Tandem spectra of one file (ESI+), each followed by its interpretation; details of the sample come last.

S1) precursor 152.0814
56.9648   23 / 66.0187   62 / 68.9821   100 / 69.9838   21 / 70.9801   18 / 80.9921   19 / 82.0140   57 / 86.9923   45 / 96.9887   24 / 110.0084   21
Not annotated. It comes off at 8.5 min.

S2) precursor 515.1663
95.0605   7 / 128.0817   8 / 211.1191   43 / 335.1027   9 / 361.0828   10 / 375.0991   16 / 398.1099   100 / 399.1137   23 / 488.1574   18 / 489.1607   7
Neutral losses: HCN to 488.1574. Small ions: 128.0817 C5H10N3O+, 95.0605 C5H7N2+. It comes off at 8.6 min.

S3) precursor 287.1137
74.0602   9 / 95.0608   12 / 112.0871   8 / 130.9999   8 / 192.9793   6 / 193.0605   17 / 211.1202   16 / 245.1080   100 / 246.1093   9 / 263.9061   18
Small ions: 112.0871 C5H10N3+, 95.0608 C5H7N2+, 74.0602 C3H8NO+. It comes off at 8.5 min.

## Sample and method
Species: Pseudomonas putida
Acquired on: maXis
Preparation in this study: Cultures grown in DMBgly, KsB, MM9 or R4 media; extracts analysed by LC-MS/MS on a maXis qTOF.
Run details: strain: BW11M1; medium: DMBgly
Study: Dataset Creation from GNPS Molcular Networking - Pseudomonas, streptomycetes, and Nocardia spp.
